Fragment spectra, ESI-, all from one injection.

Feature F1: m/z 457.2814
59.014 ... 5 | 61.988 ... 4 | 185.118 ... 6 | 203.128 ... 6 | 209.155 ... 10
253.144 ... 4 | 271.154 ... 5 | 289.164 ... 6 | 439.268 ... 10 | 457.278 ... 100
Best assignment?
Best ion formula, uncertain: C24H41O8-. Confidence 0.78. It comes off at 12.1 min. CE 30.
Peak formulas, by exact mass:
  59.014 = C2H3O2-
  185.118 = C10H17O3-
  203.128 = C10H19O4-
  209.155 = C13H21O2-
  253.144 = C14H21O4-
  271.154 = C14H23O5- (loss of C10H18O3)
  289.164 = C14H25O6- (loss of C10H16O2)
  457.278 = C24H41O8- (precursor)

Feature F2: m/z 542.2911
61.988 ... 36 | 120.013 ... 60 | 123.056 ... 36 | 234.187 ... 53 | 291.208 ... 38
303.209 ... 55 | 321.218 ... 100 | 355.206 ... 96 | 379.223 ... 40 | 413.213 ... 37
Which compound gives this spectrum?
Formula candidates: C26H44N3O7S- (score 0.21, explains 93%). It comes off at 12.1 min. CE 30.

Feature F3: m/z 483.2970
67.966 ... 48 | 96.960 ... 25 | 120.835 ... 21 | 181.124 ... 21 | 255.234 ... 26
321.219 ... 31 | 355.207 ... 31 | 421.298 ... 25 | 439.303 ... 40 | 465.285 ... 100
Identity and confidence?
Best ion formula, uncertain: C26H43O8-. The spectrum may be mixed. It comes off at 12.1 min. CE 30.

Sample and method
MS platform: Thermo Scientific Q Exactive Plus
